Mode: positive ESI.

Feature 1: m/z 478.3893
478.3866 22 C29H52NO4+ (precursor)
449.3572 5
449.3298 14
436.3443 11 C26H46NO4+ loss of C3H6
431.3820 7
391.2809 10
88.1125 100 C5H14N+
88.0762 3
Result: Best ion formula, uncertain: C29H52NO4+. Likely class: Steroids and steroid derivatives. It comes off at 5.5 min.

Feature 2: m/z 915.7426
758.5663 100
721.5757 9
469.3647 50
469.3301 41
184.0731 16 C9H12O4+•
Result: Best ion formula, uncertain: C58H100NaO6+. A better scan would help confirm this. It comes off at 5.6 min.

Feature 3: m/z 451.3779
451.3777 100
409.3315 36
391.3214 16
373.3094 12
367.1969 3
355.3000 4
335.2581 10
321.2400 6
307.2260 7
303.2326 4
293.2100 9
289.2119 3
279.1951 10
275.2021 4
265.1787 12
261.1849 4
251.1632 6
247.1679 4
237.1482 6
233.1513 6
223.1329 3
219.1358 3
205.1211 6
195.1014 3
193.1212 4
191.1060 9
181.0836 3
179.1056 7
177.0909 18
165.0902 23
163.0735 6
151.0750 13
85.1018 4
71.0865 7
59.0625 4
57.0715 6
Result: Losses from the precursor: C3H6 to 409.3315. Ranked ion formulas (unconfirmed): C28H51O4+ (93% of fragment height). Top candidate: [M+H]+ of C28H50O4. Assuming C28H51O4+: fragment formulas: 409.3315 C25H45O4+, 391.3214 C25H43O3+, 373.3094 C25H41O2+, 355.3000 C25H39O+, 335.2581 C21H35O3+, 321.2400 C20H33O3+, 307.2260 C19H31O3+, 293.2100 C18H29O3+, 279.1951 C17H27O3+, 265.1787 C16H25O3+, 251.1632 C15H23O3+, 247.1679 C16H23O2+, 237.1482 C14H21O3+, 223.1329 C13H19O3+, 205.1211 C13H17O2+, 195.1014 C11H15O3+, 193.1212 C12H17O2+, 191.1060 C12H15O2+, 179.1056 C11H15O2+, 177.0909 C11H13O2+, 165.0902 C10H13O2+, 151.0750 C9H11O2+, 85.1018 C6H13+, 71.0865 C5H11+. It comes off at 5.6 min.

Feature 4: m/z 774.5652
774.5629 82 C42H81NO9P+ (precursor)
730.5376 100 C40H77NO8P+ loss of C2H4O
184.0730 41 C5H15NO4P+
Result: Likely the lipid PS O-36:2 (C42H80NO9P, [M+H]+). It comes off at 5.6 min.

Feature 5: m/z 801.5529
801.5483 74 C48H73N4O6+ (precursor)
798.9800 3
784.5237 39 C48H70N3O6+ loss of NH3
728.4621 8 C44H62N3O6+ loss of C4H11N
220.2569 3
220.1418 7
219.1739 100 C15H23O+
203.1426 5 C14H19O+
Result: Tentatively Irganox 3114, CC(C)(C)c1cc(Cn2c(=O)n(Cc3cc(C(C)(C)C)c(O)c(C(C)(C)C)c3)c(=O)n(Cc3cc(C(C)(C)C)c(O)c(C(C)(C)C)c3)c2=O)cc(C(C)(C)C)c1O (C48H69N3O6, [M+NH4]+). It comes off at 5.6 min.
Possible structures for C48H69N3O6 [M+NH4]+ (probability): Irganox 3114, CC(C)(C)c1cc(Cn2c(=O)n(Cc3cc(C(C)(C)C)c(O)c(C(C)(C)C)c3)c(=O)n(Cc3cc(C(C)(C)C)c(O)c(C(C)(C)C)c3)c2=O)cc(C(C)(C)C)c1O: 0.66; something else: 0.34

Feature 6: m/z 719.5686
719.5686 100 C39H80N2O7P+ (precursor)
689.5574 26 C38H78N2O6P+ loss of CH2O
184.0728 43 C5H15NO4P+
Result: Likely formula C39H79N2O7P ([M+H]+, ion C39H80N2O7P+). It comes off at 5.7 min.

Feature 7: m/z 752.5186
752.5200 100 C40H76NNaO8P+ (precursor)
750.1114 1
735.5760 1
719.5673 24
693.4438 12 C37H67NaO8P+ loss of C3H9N
573.5269 1 C38H69O3+ loss of C2H7NNaO5P
569.4529 9
547.4756 3
184.0729 8
146.9807 2 C2H5NaO4P+
Result: Best ion formula, uncertain: C40H76NNaO8P+. Likely class: Glycerophospholipids. It comes off at 5.7 min.

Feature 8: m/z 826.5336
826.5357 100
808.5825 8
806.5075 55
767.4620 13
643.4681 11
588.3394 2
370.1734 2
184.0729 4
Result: The ion is C46H78NNaO8P+. It comes off at 5.7 min.

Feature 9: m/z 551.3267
551.3259 92 C34H48O4P+ (precursor)
495.2629 62 C30H40O4P+ loss of C4H8
439.2015 100 C26H32O4P+ loss of C8H16
383.1381 41 C22H24O4P+ loss of C12H24
327.0780 20 C18H16O4P+
Result: Tentatively bis(2,4-ditert-butylphenyl) phenyl phosphate, CC(C)(C)c1ccc(OP(=O)(Oc2ccccc2)Oc2ccc(C(C)(C)C)cc2C(C)(C)C)c(C(C)(C)C)c1 (C34H47O4P, [M+H]+). Likely class: Organic phosphoric acids and derivatives. It comes off at 5.7 min.
Possible structures for C34H47O4P [M+H]+ (probability): bis(2,4-ditert-butylphenyl) phenyl phosphate, CC(C)(C)c1ccc(OP(=O)(Oc2ccccc2)Oc2ccc(C(C)(C)C)cc2C(C)(C)C)c(C(C)(C)C)c1: 0.55; something else: 0.45

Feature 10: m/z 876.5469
876.5459 100 C50H80NNaO8P+ (precursor)
831.5633 2
830.5652 1
817.4727 11 C47H71NaO8P+ loss of C3H9N
778.5375 1
756.5501 23
693.4814 14
671.4969 1
627.5316 1
184.0729 18
Result: Likely formula C50H80NO8P ([M+Na]+, ion C50H80NNaO8P+). A better scan would help confirm this. It comes off at 5.8 min.

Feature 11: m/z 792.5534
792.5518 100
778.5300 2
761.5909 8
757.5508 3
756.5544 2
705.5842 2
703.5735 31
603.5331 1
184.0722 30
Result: Best ion formula, uncertain: C45H79NO8P+. It comes off at 5.9 min.

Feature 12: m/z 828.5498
828.5492 100 C46H80NNaO8P+ (precursor)
825.8923 1
806.5646 5
769.4755 12 C43H71NaO8P+ loss of C3H9N
645.4828 13
623.5021 1
184.0725 3
146.9808 1 C2H5NaO4P+
Result: Likely formula C46H80NO8P ([M+Na]+, ion C46H80NNaO8P+). Likely class: Glycerophospholipids. It comes off at 5.9 min.

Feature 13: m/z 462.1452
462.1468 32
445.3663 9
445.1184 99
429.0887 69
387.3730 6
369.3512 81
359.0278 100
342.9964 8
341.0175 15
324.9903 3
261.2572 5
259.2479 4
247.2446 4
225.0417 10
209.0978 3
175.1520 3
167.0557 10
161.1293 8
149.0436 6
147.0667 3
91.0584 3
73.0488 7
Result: Likely siloxane background ion. It comes off at 6.0 min.

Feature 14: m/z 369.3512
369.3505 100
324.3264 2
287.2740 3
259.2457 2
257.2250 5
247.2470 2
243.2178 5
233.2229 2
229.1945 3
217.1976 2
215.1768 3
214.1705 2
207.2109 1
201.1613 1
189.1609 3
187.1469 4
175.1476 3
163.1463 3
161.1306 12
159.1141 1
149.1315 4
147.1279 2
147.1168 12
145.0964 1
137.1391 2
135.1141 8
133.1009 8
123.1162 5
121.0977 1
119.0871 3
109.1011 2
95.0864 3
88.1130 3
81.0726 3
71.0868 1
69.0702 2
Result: The ion is C27H45+. It comes off at 6.1 min.

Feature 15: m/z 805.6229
805.6179 100 C47H86N2O6P+ (precursor)
754.5327 18
746.4769 2
695.4575 3
622.4874 2
571.4670 2
184.0728 48 C5H15NO4P+
Result: Likely formula C47H85N2O6P ([M+H]+, ion C47H86N2O6P+). Likely class: Sphingolipids. It comes off at 6.1 min.

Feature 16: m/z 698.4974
698.4964 43 C42H68NO7+ (precursor)
681.4711 100 C42H65O7+ loss of NH3
547.4005 4
413.3263 3
119.0852 33 C9H11+
Result: Best ion formula, uncertain: C42H68NO7+. It comes off at 6.2 min.
Possible structures for C42H64O7 [M+NH4]+ (probability): CCCCCCCCCCCCCCCCCC(=O)OCC(O)C1OC(c2ccc(C)c(C)c2)OC2COC(c3ccc(C)c(C)c3)OC21: 0.14; something else: 0.86

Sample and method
Organism or sample type: Mus musculus
Preparation in this study: Plasma from 10-month-old offspring analysed by untargeted QTOF LC-MS; pooled plasma, experiment pool and lipid standard runs included.
Time: 10 months
Material: plasma
Treatment: maternal Mediterranean high-fat diet, no BPA
Study: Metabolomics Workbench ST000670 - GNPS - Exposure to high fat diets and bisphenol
